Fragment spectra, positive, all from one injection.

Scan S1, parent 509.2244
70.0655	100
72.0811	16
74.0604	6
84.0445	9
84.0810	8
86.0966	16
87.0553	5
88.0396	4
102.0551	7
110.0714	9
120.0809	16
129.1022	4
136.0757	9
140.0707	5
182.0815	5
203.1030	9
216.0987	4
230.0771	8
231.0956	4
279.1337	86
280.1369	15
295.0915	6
Tentative formulas, best first: C23H33N4O9+, score 0.09. Low-mass fragments fit 110.0714 C5H8N3+, 102.0551 C4H8NO2+, 86.0966 C5H12N+, 84.0810 C5H10N+, 84.0445 C4H6NO+, 74.0604 C3H8NO+, 72.0811 C4H10N+, 70.0655 C4H8N+. Observed at 1.2 min.

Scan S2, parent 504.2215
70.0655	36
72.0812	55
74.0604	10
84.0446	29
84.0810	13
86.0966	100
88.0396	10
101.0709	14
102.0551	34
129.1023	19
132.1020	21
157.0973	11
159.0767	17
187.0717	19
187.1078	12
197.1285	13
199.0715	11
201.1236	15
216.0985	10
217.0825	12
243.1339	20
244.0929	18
Low-mass fragments fit 159.0767 C6H11N2O3+, 102.0551 C4H8NO2+, 101.0709 C4H9N2O+, 86.0966 C5H12N+, 84.0810 C5H10N+, 84.0446 C4H6NO+, 72.0812 C4H10N+, 70.0655 C4H8N+. Observed at 1.3 min.

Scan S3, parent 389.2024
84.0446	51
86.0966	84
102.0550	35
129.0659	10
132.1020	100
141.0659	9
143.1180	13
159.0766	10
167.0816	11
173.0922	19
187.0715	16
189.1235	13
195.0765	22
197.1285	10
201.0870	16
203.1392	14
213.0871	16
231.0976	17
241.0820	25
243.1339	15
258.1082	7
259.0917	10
Likely formula C16H28N4O7 ([M+H]+, ion C16H29N4O7+). A better scan would help confirm this. Observed at 1.2 min.

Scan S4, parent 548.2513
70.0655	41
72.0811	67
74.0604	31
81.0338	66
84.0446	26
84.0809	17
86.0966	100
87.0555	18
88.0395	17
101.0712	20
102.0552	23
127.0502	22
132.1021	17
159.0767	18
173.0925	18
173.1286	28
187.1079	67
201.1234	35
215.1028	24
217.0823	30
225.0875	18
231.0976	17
Low-mass fragments fit 127.0502 C5H7N2O2+, 102.0552 C4H8NO2+, 86.0966 C5H12N+, 84.0446 C4H6NO+, 81.0338 C5H5O+, 74.0604 C3H8NO+, 72.0811 C4H10N+, 70.0655 C4H8N+. Observed at 1.2 min.

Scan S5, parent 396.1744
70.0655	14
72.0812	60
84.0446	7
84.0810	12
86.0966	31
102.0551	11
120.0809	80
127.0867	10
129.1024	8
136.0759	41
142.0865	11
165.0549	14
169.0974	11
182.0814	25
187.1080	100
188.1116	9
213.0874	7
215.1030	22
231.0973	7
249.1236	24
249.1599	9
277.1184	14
Fragments: 187.1080 C8H15N2O3+, 136.0759 C8H10NO+, 86.0966 C5H12N+, 72.0812 C4H10N+. Tentatively Asp-Val-Tyr, CC(C)C(NC(=O)C(N)CC(=O)O)C(=O)NC(Cc1ccc(O)cc1)C(=O)O or a related isomer (C18H25N3O7, [M+H]+). Likely class: Polypeptides. Observed at 1.2 min.
Possible structures for C18H25N3O7 [M+H]+ (probability): Asp-Val-Tyr, CC(C)C(NC(=O)C(N)CC(=O)O)C(=O)NC(Cc1ccc(O)cc1)C(=O)O (60%) | Val-Asp-Tyr, CC(C)C(N)C(=O)NC(CC(=O)O)C(=O)NC(Cc1ccc(O)cc1)C(=O)O (6%) | other (34%)

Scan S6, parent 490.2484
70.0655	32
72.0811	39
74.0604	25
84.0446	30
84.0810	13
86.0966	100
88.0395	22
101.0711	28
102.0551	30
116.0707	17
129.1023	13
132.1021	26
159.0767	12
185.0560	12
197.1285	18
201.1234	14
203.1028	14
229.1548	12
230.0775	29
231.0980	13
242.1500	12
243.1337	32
Low-mass fragments fit 132.1021 C6H14NO2+, 102.0551 C4H8NO2+, 101.0711 C4H9N2O+, 86.0966 C5H12N+, 84.0446 C4H6NO+, 74.0604 C3H8NO+, 72.0811 C4H10N+, 70.0655 C4H8N+. Observed at 1.2 min.

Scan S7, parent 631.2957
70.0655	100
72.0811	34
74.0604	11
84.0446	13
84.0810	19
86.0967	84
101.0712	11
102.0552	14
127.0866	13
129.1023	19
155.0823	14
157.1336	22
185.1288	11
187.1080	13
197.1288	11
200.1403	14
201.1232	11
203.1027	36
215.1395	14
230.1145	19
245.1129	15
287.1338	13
Low-mass fragments fit 102.0552 C4H8NO2+, 101.0712 C4H9N2O+, 86.0967 C5H12N+, 84.0810 C5H10N+, 84.0446 C4H6NO+, 74.0604 C3H8NO+, 72.0811 C4H10N+, 70.0655 C4H8N+. Observed at 1.3 min.

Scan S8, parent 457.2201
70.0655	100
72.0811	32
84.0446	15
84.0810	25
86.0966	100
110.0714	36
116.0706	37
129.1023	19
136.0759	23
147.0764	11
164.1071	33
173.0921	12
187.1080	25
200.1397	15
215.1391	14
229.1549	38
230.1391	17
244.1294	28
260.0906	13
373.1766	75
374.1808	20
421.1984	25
Tentative formulas, best first: C22H29N6O5+, score 0.16. Precursor loses 2 H2O to 421.1984. Low-mass fragments fit 173.0921 C7H13N2O3+, 136.0759 C8H10NO+, 116.0706 C5H10NO2+, 86.0966 C5H12N+, 84.0810 C5H10N+, 84.0446 C4H6NO+, 72.0811 C4H10N+, 70.0655 C4H8N+. Observed at 1.2 min.

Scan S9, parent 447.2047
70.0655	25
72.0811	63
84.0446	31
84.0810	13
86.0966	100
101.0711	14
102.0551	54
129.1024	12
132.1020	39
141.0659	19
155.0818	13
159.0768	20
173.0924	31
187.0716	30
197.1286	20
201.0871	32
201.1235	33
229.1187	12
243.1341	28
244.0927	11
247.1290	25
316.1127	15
Low-mass fragments fit 173.0924 C7H13N2O3+, 159.0768 C6H11N2O3+, 141.0659 C6H9N2O2+, 102.0551 C4H8NO2+, 86.0966 C5H12N+, 84.0446 C4H6NO+, 72.0811 C4H10N+, 70.0655 C4H8N+. Observed at 1.2 min.

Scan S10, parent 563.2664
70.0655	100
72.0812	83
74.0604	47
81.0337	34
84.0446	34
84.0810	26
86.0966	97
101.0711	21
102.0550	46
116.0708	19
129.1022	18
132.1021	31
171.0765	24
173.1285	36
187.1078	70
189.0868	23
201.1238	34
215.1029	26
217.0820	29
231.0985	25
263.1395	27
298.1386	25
Tentative formulas, best first: C21H43N2O15+, score 0.21. Low-mass fragments fit 132.1021 C6H14NO2+, 102.0550 C4H8NO2+, 86.0966 C5H12N+, 84.0446 C4H6NO+, 81.0337 C5H5O+, 74.0604 C3H8NO+, 72.0812 C4H10N+, 70.0655 C4H8N+. Observed at 1.3 min.

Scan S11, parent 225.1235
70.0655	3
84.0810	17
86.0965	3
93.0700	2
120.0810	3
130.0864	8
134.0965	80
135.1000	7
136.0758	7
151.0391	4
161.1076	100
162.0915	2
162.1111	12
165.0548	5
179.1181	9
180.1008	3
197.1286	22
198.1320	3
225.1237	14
Main product ions: 197.1286 C10H17N2O2+, 161.1076 C10H13N2+, 134.0965 C9H12N+. Likely formula C11H16N2O3 ([M+H]+, ion C11H17N2O3+). Likely class: Carboxylic acids and derivatives. Observed at 1.2 min.
Possible structures for C11H16N2O3 [M+H]+ (probability): 2-amino-6-(2-formylpyrrol-1-yl)hexanoic acid, NC(CCCCn1cccc1C=O)C(=O)O (20%) | O=CNC(CCCCn1cccc1)C(=O)O (in silico) (5%) | other (75%)

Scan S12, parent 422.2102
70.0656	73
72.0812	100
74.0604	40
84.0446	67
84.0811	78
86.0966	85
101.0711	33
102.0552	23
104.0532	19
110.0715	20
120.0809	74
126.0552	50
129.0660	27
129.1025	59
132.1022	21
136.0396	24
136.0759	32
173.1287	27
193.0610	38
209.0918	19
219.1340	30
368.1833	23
Tentative formulas, best first: C21H32N3O4S+, score 0.19. Low-mass fragments fit 126.0552 C6H8NO2+, 101.0711 C4H9N2O+, 86.0966 C5H12N+, 84.0811 C5H10N+, 84.0446 C4H6NO+, 74.0604 C3H8NO+, 72.0812 C4H10N+, 70.0656 C4H8N+. Observed at 1.3 min.

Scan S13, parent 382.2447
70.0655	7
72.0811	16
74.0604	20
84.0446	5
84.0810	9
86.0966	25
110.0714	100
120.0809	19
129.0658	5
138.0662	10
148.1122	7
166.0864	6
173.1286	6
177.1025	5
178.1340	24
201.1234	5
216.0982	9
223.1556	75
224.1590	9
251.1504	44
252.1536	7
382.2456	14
Fragments: 223.1556 C11H19N4O+, 110.0714 C5H8N3+. Tentatively CCC(C)C(NC(=O)C(Cc1cnc[nH]1)NC(=O)C(N)CC(C)C)C(=O)O or a related isomer (C18H31N5O4, [M+H]+). Likely class: Polypeptides. Observed at 1.2 min.

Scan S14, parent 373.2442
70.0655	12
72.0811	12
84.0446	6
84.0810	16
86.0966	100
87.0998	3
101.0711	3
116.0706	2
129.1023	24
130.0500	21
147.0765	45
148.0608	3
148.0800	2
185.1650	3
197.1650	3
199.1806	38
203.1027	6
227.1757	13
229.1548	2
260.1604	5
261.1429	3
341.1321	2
Main product ions: 147.0765 C5H11N2O3+, 86.0966 C5H12N+. Tentatively Ile-Ile-Gln, CCC(C)C(N)C(=O)NC(C(=O)NC(CCC(N)=O)C(=O)O)C(C)CC or a related isomer (C17H32N4O5, [M+H]+). Likely class: Polypeptides. Observed at 1.2 min.
Possible structures for C17H32N4O5 [M+H]+ (probability): Ile-Ile-Gln, CCC(C)C(N)C(=O)NC(C(=O)NC(CCC(N)=O)C(=O)O)C(C)CC (12%) | Ile-Leu-Gln, CCC(C)C(N)C(=O)NC(CC(C)C)C(=O)NC(CCC(N)=O)C(=O)O (4%) | Leu-Leu-Gln, CC(C)CC(N)C(=O)NC(CC(C)C)C(=O)NC(CCC(N)=O)C(=O)O (3%) | other (81%)

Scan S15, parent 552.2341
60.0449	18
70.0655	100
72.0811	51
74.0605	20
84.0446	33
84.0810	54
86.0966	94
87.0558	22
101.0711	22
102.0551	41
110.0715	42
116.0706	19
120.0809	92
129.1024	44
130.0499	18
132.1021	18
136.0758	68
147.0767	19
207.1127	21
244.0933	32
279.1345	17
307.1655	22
Low-mass fragments fit 102.0551 C4H8NO2+, 101.0711 C4H9N2O+, 87.0558 C3H7N2O+, 86.0966 C5H12N+, 84.0810 C5H10N+, 84.0446 C4H6NO+, 72.0811 C4H10N+, 70.0655 C4H8N+. Observed at 1.3 min.

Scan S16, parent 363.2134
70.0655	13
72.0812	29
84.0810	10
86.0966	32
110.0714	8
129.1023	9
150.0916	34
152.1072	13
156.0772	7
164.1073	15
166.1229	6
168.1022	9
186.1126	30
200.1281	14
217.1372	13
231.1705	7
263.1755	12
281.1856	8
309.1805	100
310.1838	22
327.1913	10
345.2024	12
Main product ions: 309.1805 C16H25N2O4+, 150.0916 C9H12NO+. Likely formula C16H30N2O7 ([M+H]+, ion C16H31N2O7+). Observed at 1.3 min.

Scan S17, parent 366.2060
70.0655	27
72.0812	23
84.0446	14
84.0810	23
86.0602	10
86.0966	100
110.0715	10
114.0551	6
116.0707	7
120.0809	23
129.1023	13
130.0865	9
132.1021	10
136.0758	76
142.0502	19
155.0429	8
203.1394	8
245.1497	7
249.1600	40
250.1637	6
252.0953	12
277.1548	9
Tentative formulas, best first: C15H32N3O5S+, score 0.19. Low-mass fragments fit 142.0502 C6H8NO3+, 132.1021 C6H14NO2+, 86.0966 C5H12N+, 86.0602 C4H8NO+, 84.0810 C5H10N+, 84.0446 C4H6NO+, 72.0812 C4H10N+, 70.0655 C4H8N+. Observed at 1.3 min.

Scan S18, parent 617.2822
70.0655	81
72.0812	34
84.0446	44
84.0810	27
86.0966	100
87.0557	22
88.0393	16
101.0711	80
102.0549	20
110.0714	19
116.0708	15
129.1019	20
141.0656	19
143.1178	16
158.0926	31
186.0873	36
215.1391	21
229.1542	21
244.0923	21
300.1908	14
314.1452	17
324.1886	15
Low-mass fragments fit 158.0926 C6H12N3O2+, 101.0711 C4H9N2O+, 87.0557 C3H7N2O+, 86.0966 C5H12N+, 84.0810 C5H10N+, 84.0446 C4H6NO+, 72.0812 C4H10N+, 70.0655 C4H8N+. Observed at 1.3 min.

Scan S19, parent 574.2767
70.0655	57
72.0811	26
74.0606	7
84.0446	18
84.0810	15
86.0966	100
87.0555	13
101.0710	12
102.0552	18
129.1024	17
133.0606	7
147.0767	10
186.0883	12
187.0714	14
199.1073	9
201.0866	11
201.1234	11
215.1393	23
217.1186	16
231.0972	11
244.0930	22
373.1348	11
Tentative formulas, best first: C29H40N3O9+, score 0.09. Low-mass fragments fit 102.0552 C4H8NO2+, 101.0710 C4H9N2O+, 87.0555 C3H7N2O+, 86.0966 C5H12N+, 84.0810 C5H10N+, 84.0446 C4H6NO+, 72.0811 C4H10N+, 70.0655 C4H8N+. Observed at 1.2 min.

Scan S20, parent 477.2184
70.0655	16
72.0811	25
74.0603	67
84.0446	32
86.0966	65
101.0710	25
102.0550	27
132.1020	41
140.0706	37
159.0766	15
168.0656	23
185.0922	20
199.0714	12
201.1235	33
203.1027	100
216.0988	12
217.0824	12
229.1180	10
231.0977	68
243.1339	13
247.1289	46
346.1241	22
Peaks explained: 247.1289 C10H19N2O5+, 231.0977 C9H15N2O5+, 203.1027 C8H15N2O4+, 132.1020 C6H14NO2+, 86.0966 C5H12N+, 74.0603 C3H8NO+. Likely formula C19H32N4O10 ([M+H]+, ion C19H33N4O10+). Observed at 1.2 min.

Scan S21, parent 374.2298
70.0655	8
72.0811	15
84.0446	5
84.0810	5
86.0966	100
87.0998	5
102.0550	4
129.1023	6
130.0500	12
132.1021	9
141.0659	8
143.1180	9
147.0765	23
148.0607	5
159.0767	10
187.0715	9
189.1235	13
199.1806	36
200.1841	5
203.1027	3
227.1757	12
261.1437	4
Fragments: 199.1806 C11H23N2O+, 147.0765 C5H11N2O3+, 86.0966 C5H12N+. Likely formula C17H31N3O6 ([M+H]+, ion C17H32N3O6+). Observed at 1.2 min.
Possible structures for C17H31N3O6 [M+H]+ (probability): Leu-Leu-Glu, CC(C)CC(N)C(=O)NC(CC(C)C)C(=O)NC(CCC(=O)O)C(=O)O (11%) | Ile-Leu-Glu, CCC(C)C(N)C(=O)NC(CC(C)C)C(=O)NC(CCC(=O)O)C(=O)O (6%) | Ile-Ile-Glu, CCC(C)C(N)C(=O)NC(C(=O)NC(CCC(=O)O)C(=O)O)C(C)CC (4%) | other (79%)

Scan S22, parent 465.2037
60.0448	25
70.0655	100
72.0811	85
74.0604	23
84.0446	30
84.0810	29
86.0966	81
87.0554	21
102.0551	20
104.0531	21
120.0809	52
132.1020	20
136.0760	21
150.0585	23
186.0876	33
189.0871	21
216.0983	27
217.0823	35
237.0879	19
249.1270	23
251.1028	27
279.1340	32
Likely formula C18H32N4O8S ([M+H]+, ion C18H33N4O8S+). A better scan would help confirm this. Observed at 1.2 min.
Possible structures for C18H32N4O8S [M+H]+ (probability): CSCCC(NC(=O)C(N)CC(=O)O)C(=O)NC(C(=O)NC(C(=O)O)C(C)O)C(C)C (in silico) (12%) | other (88%)

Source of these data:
Source: Mus musculus
MS platform: Q Exactive
Study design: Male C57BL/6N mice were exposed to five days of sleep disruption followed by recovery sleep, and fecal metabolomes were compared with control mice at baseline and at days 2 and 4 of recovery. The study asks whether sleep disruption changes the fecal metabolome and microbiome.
Strain: C57BL/6N
Method: C18 UHPLC, Q Exactive, positive mode
Material: feces
Dataset: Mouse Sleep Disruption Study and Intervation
